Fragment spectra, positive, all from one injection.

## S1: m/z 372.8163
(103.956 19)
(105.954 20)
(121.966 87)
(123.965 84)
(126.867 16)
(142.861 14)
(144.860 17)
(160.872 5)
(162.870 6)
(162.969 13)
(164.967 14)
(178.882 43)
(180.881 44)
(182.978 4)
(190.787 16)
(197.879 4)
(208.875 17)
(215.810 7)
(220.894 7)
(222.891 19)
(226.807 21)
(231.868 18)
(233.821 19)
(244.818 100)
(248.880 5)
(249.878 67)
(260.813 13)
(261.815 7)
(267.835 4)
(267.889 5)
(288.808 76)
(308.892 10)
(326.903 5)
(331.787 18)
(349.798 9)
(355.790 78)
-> Likely inorganic or metal-containing ion. Confidence 0.80. Observed at 909 s.

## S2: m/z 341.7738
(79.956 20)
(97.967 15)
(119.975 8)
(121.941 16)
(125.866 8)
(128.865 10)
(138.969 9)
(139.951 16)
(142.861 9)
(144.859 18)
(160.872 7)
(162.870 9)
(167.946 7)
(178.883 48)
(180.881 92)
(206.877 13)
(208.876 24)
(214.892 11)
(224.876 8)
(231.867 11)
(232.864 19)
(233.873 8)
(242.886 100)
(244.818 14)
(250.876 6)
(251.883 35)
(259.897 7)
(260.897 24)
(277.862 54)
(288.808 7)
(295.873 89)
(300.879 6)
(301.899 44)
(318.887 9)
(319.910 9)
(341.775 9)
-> Likely inorganic or metal-containing ion. Confidence 0.80. Observed at 909 s.

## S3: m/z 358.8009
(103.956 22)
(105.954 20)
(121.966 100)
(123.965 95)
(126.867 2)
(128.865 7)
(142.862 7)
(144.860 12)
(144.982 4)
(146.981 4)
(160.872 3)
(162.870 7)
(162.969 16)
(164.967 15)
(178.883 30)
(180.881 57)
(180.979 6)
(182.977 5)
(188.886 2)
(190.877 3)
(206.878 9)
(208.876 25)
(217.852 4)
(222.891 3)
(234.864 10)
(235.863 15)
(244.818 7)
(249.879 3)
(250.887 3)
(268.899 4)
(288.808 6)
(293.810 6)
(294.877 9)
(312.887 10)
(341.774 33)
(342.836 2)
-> Likely inorganic or metal-containing ion. Confidence 0.80. Observed at 909 s.

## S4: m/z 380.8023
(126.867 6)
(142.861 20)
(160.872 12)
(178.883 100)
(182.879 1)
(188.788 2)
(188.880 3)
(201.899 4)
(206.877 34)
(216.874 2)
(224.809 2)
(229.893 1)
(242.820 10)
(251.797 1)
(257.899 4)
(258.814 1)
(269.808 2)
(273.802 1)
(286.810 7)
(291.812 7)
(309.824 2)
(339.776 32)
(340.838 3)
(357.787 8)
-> Likely inorganic or metal-containing ion. Confidence 0.80. Observed at 910 s.

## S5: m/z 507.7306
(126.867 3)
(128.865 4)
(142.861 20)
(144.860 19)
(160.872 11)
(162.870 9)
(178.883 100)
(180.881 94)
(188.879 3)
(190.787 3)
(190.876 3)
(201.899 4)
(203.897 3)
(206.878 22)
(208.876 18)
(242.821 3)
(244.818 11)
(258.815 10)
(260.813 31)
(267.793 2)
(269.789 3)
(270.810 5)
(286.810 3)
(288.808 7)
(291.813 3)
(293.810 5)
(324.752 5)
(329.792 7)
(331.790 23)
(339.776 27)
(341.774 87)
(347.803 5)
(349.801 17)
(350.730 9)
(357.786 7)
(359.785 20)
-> Likely inorganic or metal-containing ion. Confidence 0.80. Observed at 910 s.

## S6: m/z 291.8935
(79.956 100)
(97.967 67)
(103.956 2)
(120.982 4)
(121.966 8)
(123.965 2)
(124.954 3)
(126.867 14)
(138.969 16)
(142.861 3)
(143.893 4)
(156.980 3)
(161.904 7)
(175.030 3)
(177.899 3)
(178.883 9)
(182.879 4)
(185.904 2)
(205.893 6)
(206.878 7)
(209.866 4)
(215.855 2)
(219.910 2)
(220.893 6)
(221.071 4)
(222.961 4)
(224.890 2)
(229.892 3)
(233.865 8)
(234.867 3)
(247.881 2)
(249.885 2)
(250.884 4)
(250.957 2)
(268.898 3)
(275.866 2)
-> Likely inorganic or metal-containing ion. Confidence 0.80. Observed at 910 s.

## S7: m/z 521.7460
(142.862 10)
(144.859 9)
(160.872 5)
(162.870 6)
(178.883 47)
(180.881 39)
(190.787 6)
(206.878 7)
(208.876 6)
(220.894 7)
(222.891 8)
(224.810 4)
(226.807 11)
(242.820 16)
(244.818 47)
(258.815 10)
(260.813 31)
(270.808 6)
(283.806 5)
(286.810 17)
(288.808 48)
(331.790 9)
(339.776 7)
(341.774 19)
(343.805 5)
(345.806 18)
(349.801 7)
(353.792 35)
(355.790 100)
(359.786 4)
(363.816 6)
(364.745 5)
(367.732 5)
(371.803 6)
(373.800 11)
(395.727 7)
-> Likely inorganic or metal-containing ion. Confidence 0.80. Observed at 911 s.

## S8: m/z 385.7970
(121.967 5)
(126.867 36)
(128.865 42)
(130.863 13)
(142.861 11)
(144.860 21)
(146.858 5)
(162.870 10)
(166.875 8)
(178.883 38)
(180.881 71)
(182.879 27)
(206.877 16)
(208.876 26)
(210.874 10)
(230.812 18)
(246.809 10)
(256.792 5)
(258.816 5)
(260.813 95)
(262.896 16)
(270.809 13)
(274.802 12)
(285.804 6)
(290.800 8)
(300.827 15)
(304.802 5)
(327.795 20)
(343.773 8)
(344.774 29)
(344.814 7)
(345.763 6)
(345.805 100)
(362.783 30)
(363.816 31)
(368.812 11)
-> Likely inorganic or metal-containing ion. Confidence 0.80. Observed at 911 s.

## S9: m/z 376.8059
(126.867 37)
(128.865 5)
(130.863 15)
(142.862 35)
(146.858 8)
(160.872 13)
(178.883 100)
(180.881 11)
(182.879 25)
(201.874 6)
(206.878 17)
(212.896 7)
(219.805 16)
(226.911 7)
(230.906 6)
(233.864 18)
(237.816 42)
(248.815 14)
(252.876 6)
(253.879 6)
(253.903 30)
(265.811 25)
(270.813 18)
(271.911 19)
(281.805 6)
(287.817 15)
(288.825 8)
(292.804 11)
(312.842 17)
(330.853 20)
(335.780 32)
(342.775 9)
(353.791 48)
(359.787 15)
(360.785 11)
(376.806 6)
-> Likely inorganic or metal-containing ion. Confidence 0.80. Observed at 911 s.

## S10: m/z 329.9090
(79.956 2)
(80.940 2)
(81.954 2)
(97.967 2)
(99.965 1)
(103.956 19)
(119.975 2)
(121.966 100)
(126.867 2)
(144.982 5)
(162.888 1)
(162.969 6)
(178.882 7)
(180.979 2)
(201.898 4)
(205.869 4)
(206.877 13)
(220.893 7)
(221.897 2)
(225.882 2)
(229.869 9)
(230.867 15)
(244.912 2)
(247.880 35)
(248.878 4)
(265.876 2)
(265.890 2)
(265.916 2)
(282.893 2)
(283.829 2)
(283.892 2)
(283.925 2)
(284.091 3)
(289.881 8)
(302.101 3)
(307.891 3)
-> Likely inorganic or metal-containing ion. Confidence 0.80. Observed at 912 s.

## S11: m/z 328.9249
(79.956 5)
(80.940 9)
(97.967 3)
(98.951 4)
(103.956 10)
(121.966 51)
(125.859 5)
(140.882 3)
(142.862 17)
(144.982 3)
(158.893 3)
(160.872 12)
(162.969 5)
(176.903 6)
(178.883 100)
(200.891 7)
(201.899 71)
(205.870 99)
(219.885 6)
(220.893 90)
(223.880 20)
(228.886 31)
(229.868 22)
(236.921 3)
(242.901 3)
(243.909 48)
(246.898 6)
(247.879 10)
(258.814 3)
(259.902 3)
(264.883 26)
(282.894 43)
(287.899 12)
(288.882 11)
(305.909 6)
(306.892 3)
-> Likely inorganic or metal-containing ion. Confidence 0.80. Observed at 912 s.

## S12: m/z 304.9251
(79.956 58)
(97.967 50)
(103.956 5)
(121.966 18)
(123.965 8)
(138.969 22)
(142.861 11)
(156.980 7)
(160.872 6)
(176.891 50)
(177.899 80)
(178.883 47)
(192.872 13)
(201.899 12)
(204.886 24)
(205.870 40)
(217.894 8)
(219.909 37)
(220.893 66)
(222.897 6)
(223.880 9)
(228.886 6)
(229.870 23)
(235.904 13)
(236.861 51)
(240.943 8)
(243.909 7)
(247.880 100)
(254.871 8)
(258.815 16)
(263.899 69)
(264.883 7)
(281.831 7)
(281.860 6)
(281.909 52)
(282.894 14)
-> Likely inorganic or metal-containing ion. Confidence 0.80. Observed at 913 s.

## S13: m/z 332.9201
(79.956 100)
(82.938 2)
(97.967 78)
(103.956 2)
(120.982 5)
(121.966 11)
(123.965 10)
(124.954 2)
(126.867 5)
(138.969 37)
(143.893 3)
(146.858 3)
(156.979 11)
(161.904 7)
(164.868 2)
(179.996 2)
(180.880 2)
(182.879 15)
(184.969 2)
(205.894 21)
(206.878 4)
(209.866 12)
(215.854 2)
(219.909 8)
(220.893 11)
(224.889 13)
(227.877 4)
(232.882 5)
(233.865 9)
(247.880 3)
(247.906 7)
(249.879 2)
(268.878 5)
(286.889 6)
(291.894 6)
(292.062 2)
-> Likely inorganic or metal-containing ion. Confidence 0.65. Observed at 913 s.

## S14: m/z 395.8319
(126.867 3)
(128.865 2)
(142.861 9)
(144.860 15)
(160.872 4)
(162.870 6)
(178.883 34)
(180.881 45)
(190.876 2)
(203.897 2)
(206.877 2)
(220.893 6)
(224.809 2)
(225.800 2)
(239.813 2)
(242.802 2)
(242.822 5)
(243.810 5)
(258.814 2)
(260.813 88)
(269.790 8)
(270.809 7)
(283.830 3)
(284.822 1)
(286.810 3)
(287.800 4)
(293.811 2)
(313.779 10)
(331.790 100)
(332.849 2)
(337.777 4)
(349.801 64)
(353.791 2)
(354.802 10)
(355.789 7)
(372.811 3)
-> Likely inorganic or metal-containing ion. Confidence 0.80. Observed at 913 s.

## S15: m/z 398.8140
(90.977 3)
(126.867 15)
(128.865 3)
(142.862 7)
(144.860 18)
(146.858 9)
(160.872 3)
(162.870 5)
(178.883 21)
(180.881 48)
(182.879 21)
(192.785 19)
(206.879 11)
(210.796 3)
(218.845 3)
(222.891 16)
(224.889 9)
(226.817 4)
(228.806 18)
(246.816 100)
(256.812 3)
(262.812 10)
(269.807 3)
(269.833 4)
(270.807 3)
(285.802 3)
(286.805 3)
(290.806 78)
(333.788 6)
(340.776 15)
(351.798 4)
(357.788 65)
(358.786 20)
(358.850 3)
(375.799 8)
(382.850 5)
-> Likely inorganic or metal-containing ion. Confidence 0.80. Observed at 913 s.

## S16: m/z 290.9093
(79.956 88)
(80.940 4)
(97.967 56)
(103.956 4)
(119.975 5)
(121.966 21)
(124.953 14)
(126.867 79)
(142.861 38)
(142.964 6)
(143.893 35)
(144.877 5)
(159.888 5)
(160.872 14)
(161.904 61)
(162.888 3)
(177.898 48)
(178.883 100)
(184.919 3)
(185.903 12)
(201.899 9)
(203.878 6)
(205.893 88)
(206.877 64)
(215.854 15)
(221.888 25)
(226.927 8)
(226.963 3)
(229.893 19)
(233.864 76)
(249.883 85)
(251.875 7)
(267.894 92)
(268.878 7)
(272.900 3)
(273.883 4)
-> Likely inorganic or metal-containing ion. Confidence 0.80. Observed at 914 s.

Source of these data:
Instrument: Q Exactive
Preparation in this study: Siderophore standard mixtures with or without mixed metal addition, measured at pH 2 and pH 8 on a Q Exactive; QC, blank and wash runs included.
Run type: pooled QC
Data set: Siderophore Standard Mixture with mixed metal additions (Cu,Zn,Fe,Ni,Co,Mn)
